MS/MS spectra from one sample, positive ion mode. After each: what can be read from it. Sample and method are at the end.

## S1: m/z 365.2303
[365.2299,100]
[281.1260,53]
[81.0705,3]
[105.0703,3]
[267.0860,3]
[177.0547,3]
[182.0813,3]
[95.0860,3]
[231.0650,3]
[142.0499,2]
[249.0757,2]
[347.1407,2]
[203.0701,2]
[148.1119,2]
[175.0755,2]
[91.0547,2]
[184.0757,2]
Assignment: By mass alone: 105.0703 C8H9+, 81.0705 C6H9+. Formula: undetermined. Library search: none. Retention 10.8 min.

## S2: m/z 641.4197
[549.3574,100] C35H49O5+ loss of C7H8
[641.4215,92] C42H57O5+ (precursor)
[221.1546,82] C14H21O2+
[119.0858,79] C9H11+
[157.1013,75] C12H13+
[105.0703,67] C8H9+
[107.0859,64] C8H11+
[145.1012,62] C11H13+
[203.1432,62] C14H19O+
[121.1014,57] C9H13+
[171.1168,55] C13H15+
[159.1169,53] C12H15+
[165.0910,53] C10H13O2+
[143.0856,52] C11H11+
[215.1430,50] C15H19O+
[133.1013,47] C10H13+
[169.1011,42] C13H13+
[131.0856,42] C10H11+
Assignment: Composition C42H57O5+; not identified further. Likely class: Prenol lipids. Retention 10.8 min.
Ranked candidates for C42H58O6 [M+H-H2O]+: Fucoxanthin, CC(=O)OC1CC(C)(C)C(=C=CC(C)=CC=CC(C)=CC=CC=C(C)C=CC=C(C)C(=O)CC23OC2(C)CC(O)CC3(C)C)C(C)(O)C1, p=0.23; other, p=0.77

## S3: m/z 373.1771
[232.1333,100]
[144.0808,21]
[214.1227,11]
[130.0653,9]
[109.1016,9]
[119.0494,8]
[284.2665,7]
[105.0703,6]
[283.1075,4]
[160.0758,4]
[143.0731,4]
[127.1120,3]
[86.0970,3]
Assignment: Best ion formula, uncertain: C20H30KO4+. Another ion of the same compound would help confirm this. Much of the strong signal is not assigned to this ion. Retention 10.9 min.

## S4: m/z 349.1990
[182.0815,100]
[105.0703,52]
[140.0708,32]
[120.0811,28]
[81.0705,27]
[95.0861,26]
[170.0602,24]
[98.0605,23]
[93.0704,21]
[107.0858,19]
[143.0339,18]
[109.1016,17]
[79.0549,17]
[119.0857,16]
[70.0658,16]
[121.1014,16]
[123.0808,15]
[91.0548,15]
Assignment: By mass alone: 140.0708 C7H10NO2+, 123.0808 C8H11O+, 121.1014 C9H13+, 120.0811 C8H10N+, 119.0857 C9H11+, 109.1016 C8H13+, 107.0858 C8H11+, 105.0703 C8H9+, 98.0605 C5H8NO+, 95.0861 C7H11+, 93.0704 C7H9+, 91.0548 C7H7+, 81.0705 C6H9+, 79.0549 C6H7+. Formula: undetermined. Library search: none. Retention 10.9 min.

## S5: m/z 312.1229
[181.0844,100]
[223.0952,86]
[224.1027,77]
[172.0758,56] C11H10NO+
[86.0970,50]
[105.0703,46] C8H9+
[180.0809,43] C13H10N+
[144.0809,41] C10H10N+
[210.0885,27] C11H14O4+•
[95.0497,26] C6H7O+
[95.0861,25] C7H11+
[253.1032,24]
[235.0948,23]
[81.0706,21] C6H9+
[83.0497,20] C5H7O+
[195.0995,19]
[182.0963,18] C13H12N+
[295.1172,17]
Assignment: Best ion formula, uncertain: C18H18NO4+. Retention 10.6 min.

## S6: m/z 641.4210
[549.3575,100] C35H49O5+ loss of C7H8
[157.1014,85] C12H13+
[641.4202,84] C42H57O5+ (precursor)
[119.0858,78] C9H11+
[221.1540,78] C14H21O2+
[105.0703,76] C8H9+
[107.0859,74] C8H11+
[121.1015,72] C9H13+
[145.1013,61] C11H13+
[203.1436,56] C14H19O+
[93.0704,55] C7H9+
[165.0910,54] C10H13O2+
[171.1170,54] C13H15+
[149.0965,52] C10H13O+
[143.0858,50] C11H11+
[147.0806,47] C10H11O+
[159.1171,46] C12H15+
[215.1434,46] C15H19O+
Assignment: Likely formula C42H56O5 ([M+H]+, ion C42H57O5+). A better scan would help confirm this. Retention 10.9 min.
Ranked candidates for C42H58O6 [M+H-H2O]+: Fucoxanthin, CC(=O)OC1CC(C)(C)C(=C=CC(C)=CC=CC(C)=CC=CC=C(C)C=CC=C(C)C(=O)CC23OC2(C)CC(O)CC3(C)C)C(C)(O)C1, p=0.18; other, p=0.82

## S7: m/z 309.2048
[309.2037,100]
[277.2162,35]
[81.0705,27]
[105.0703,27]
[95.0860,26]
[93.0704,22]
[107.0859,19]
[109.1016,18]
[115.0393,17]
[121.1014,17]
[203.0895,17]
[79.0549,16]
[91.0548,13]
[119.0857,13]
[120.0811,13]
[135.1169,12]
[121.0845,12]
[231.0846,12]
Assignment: By mass alone: 135.1169 C10H15+, 121.1014 C9H13+, 120.0811 C8H10N+, 119.0857 C9H11+, 115.0393 C5H7O3+, 109.1016 C8H13+, 107.0859 C8H11+, 105.0703 C8H9+, 95.0860 C7H11+, 93.0704 C7H9+, 91.0548 C7H7+, 81.0705 C6H9+, 79.0549 C6H7+. Formula: undetermined. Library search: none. Retention 10.9 min.

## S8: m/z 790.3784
[105.0703,100] C8H9+
[121.0650,35] C8H9O+
[387.1802,18] C22H27O6+
[93.0704,8] C7H9+
[267.1225,6] C14H19O5+
[147.0653,5] C6H11O4+
[129.0548,4] C6H9O3+
[111.0443,3]
Assignment: Likely formula C22H26O6 ([2M+NH4]+, ion C44H56NO12+). Another ion of the same compound would help confirm this. Retention 10.7 min.

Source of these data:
Organism listed for the study: Streptomyces
MS platform: Q Exactive
Study design: Streptomyces species, including clavulanic acid producers, were grown on solid media and extracted with methanol (M) or PBS. Extracts were compared by untargeted LC-MS/MS to link metabolites to biosynthetic gene clusters. Runs include overexpression and knockout strains versus wild type, several media, environmental samples, media controls and blanks.
Sample metadata: extract: methanol
Study: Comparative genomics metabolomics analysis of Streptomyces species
